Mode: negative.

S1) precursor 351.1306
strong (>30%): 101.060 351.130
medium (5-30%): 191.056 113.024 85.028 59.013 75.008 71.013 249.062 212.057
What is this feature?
Candidate ion formulas, none certain: C15H19N4O6-, score 0.39. Energy setting: 27.5.

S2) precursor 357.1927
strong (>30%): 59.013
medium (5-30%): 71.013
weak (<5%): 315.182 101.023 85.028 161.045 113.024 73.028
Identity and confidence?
Candidate ion formulas, none certain: C19H25N4O3-, score 0.12. Energy setting: 27.5.

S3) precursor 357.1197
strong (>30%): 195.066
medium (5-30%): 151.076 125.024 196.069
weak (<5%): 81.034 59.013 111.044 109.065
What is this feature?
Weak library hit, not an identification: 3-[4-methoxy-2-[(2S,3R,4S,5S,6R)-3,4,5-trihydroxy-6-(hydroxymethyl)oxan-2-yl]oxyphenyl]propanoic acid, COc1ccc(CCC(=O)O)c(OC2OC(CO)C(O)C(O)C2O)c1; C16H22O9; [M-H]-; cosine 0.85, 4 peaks. Energy setting: 27.5.

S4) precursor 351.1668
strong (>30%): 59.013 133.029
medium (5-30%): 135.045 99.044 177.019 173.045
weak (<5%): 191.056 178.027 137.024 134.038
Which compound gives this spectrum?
Candidate ion formulas, none certain: C16H23N4O5-, score 0.10. Energy setting: 27.5.

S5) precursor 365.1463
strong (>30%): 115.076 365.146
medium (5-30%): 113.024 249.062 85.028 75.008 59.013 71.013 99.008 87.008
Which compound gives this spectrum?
Candidate ion formulas, none certain: C16H21N4O6-, score 0.32. Energy setting: 27.5.

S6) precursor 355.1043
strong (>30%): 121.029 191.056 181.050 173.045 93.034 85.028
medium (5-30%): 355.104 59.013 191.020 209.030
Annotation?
Candidate ion formulas, none certain: C17H15N4O5-, score 0.08. Energy setting: 27.5.

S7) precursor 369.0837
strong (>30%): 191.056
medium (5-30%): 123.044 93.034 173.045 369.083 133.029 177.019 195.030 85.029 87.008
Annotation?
Candidate ion formulas, none certain: C17H13N4O6-, score 0.41. Energy setting: 27.5.

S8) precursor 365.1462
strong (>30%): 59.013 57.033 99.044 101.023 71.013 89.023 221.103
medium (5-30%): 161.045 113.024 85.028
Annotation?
Candidate ion formulas, none certain: C16H21N4O6-, score 0.15. Energy setting: 27.5.

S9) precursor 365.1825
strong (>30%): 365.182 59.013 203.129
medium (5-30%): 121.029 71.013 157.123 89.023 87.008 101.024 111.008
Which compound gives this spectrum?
Mass differences fit C6H10O5 to 203.129. Candidate ion formulas, none certain: C17H25N4O5-, score 0.14. Energy setting: 27.5.

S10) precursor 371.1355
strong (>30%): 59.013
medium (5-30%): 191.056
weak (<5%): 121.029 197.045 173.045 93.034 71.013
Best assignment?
Ion formula C17H23O9-; adduct and structure open. Energy setting: 27.5.

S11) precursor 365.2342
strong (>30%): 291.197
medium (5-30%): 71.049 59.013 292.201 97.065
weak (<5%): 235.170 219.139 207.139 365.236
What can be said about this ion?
Candidate ion formulas, none certain: C21H33O5-, score 0.45. Energy setting: 27.5.

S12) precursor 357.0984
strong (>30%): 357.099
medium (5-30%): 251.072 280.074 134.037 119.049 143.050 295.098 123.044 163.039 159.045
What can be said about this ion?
No annotation. Energy setting: 27.5.

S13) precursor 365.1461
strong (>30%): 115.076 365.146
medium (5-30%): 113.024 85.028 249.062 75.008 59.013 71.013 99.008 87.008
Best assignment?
Candidate ion formulas, none certain: C16H21N4O6-, score 0.10. Energy setting: 27.5.

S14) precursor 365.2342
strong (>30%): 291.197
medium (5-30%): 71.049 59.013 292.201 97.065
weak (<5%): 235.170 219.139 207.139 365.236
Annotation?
Candidate ion formulas, none certain: C21H33O5-, score 0.45. Energy setting: 27.5.

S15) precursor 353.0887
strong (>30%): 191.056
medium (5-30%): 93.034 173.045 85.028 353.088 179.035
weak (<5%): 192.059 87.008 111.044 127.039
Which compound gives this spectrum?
Best ion formula, uncertain: C16H17O9-. The call may need more than this one scan. Estimated probability 0.60. Energy setting: 27.5.
Peaks:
  173.045 C7H9O5-
  179.035 C9H7O4-
  191.056 C7H11O6-
  353.088 precursor
Structure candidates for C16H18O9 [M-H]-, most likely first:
  Chlorogenic Acid, O=C(C=Cc1ccc(O)c(O)c1)OC1CC(O)(C(=O)O)CC(O)C1O 0.42
  something else 0.58

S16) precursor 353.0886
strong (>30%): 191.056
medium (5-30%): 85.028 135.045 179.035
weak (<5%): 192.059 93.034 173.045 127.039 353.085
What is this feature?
Best ion formula, uncertain: C16H17O9-. The call may need more than this one scan. Estimated probability 0.62. Energy setting: 27.5.
Peaks:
  135.045 C8H7O2-
  179.035 C9H7O4-
  191.056 C7H11O6-
  353.085 precursor
Structure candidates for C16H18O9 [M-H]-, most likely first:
  Chlorogenic Acid, O=C(C=Cc1ccc(O)c(O)c1)OC1CC(O)(C(=O)O)CC(O)C1O 0.42
  something else 0.58

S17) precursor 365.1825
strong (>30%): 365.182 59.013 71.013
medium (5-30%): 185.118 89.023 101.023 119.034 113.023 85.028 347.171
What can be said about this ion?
Candidate ion formulas, none certain: C17H25N4O5-, score 0.58. If right, neutral C17H26N4O5, [M-H]-. Energy setting: 27.5.

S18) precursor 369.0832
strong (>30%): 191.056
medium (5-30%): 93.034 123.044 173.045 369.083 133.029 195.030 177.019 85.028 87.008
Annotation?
Best ion formula, uncertain: C16H17O10-. The call may need more than this one scan. Estimated probability 0.56. Energy setting: 27.5.
Peaks:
  173.045 C7H9O5-
  177.019 C9H5O4-
  191.056 C7H11O6-
  195.030 C9H7O5-
  369.083 precursor

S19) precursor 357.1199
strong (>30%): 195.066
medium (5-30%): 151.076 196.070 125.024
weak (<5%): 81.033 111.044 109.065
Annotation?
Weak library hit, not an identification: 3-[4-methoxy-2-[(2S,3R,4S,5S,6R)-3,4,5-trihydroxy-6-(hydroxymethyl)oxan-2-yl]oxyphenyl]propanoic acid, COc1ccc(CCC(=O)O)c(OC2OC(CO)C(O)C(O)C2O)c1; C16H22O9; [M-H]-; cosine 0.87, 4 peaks. Energy setting: 27.5.

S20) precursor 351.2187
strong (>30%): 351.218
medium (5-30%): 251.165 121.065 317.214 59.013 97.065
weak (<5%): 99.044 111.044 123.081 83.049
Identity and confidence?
Best ion formula, uncertain: C20H31O5-. The call may need more than this one scan. Energy setting: 27.5.

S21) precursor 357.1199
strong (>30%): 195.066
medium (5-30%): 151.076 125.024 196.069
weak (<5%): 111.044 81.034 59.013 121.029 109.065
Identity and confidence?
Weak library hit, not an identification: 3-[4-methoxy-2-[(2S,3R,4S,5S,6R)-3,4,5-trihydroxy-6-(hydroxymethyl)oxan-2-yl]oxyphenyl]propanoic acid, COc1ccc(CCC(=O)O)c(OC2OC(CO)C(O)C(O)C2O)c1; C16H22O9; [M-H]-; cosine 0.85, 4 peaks. Energy setting: 27.5.

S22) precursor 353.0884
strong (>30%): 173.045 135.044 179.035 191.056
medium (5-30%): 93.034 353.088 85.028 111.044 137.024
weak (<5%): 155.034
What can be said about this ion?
Best ion formula, uncertain: C16H17O9-. The call may need more than this one scan. Estimated probability 0.61. Energy setting: 27.5.
Peaks:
  137.024 C7H5O3-
  173.045 C7H9O5-
  179.035 C9H7O4-
  191.056 C7H11O6-
  353.088 precursor

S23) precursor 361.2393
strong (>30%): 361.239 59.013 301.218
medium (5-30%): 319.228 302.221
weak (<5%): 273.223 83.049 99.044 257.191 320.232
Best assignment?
Mass differences fit C2H2O to 319.228, C2H4O2 to 301.218. Energy setting: 27.5.

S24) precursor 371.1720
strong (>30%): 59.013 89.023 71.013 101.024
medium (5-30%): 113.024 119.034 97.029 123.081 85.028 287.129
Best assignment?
Candidate ion formulas, none certain: C19H23N4O4-, score 0.22. Energy setting: 27.5.

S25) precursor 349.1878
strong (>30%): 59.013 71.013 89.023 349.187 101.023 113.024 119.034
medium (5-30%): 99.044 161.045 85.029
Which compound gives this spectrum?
Candidate ion formulas, none certain: C17H25N4O4-, score 0.21. Energy setting: 27.5.

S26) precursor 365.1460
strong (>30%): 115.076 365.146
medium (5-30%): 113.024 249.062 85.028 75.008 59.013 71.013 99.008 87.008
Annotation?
Candidate ion formulas, none certain: C16H21N4O6-, score 0.10. Energy setting: 27.5.

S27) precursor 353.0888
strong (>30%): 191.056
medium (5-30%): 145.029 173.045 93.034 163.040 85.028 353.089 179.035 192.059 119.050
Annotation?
Candidate ion formulas, none certain: C17H13N4O5-, score 0.24. Energy setting: 27.5.

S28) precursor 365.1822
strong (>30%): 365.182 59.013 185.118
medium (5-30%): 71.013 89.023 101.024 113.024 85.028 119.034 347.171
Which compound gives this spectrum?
Mass differences fit H2O to 347.171, C6H12O6 to 185.118. Energy setting: 27.5.

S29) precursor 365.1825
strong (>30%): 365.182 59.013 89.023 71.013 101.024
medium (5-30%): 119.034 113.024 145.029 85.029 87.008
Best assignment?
Candidate ion formulas, none certain: C17H25N4O5-, score 0.62. If right, neutral C17H26N4O5, [M-H]-. Energy setting: 27.5.

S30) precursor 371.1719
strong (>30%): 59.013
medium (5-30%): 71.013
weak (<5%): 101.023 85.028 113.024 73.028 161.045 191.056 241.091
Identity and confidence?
Ion C18H27O8-, likely [M-H]- of C18H28O8; structure open. Energy setting: 27.5.

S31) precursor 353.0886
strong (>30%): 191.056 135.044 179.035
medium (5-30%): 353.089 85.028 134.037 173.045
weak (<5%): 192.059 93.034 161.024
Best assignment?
Best ion formula, uncertain: C16H17O9-. The call may need more than this one scan. Estimated probability 0.55. Energy setting: 27.5.
Peaks:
  135.044 C8H7O2-
  173.045 C7H9O5-
  179.035 C9H7O4-
  191.056 C7H11O6-
  353.089 precursor
Structure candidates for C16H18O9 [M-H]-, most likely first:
  Chlorogenic Acid, O=C(C=Cc1ccc(O)c(O)c1)OC1CC(O)(C(=O)O)CC(O)C1O 0.35
  something else 0.65

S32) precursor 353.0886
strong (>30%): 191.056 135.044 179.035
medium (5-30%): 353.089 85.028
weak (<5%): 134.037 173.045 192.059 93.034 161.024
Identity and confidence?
Best ion formula, uncertain: C16H17O9-. The call may need more than this one scan. Estimated probability 0.55. Energy setting: 27.5.
Peaks:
  135.044 C8H7O2-
  173.045 C7H9O5-
  179.035 C9H7O4-
  191.056 C7H11O6-
  353.089 precursor
Structure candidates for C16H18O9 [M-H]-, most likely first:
  Chlorogenic Acid, O=C(C=Cc1ccc(O)c(O)c1)OC1CC(O)(C(=O)O)CC(O)C1O 0.35
  something else 0.65

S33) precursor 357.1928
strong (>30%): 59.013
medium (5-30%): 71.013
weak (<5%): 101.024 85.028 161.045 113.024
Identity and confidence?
Candidate ion formulas, none certain: C19H25N4O3-, score 0.13. Energy setting: 27.5.

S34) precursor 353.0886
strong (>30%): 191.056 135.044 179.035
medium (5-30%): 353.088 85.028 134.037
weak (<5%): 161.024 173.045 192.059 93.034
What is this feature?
Best ion formula, uncertain: C16H17O9-. The call may need more than this one scan. Estimated probability 0.55. Energy setting: 27.5.
Peaks:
  135.044 C8H7O2-
  161.024 C9H5O3-
  173.045 C7H9O5-
  179.035 C9H7O4-
  191.056 C7H11O6-
  353.088 precursor
Structure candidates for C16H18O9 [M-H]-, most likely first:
  Chlorogenic Acid, O=C(C=Cc1ccc(O)c(O)c1)OC1CC(O)(C(=O)O)CC(O)C1O 0.35
  something else 0.65

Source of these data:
Study organism: Solidago canadensis
MS platform: Q Exactive
Data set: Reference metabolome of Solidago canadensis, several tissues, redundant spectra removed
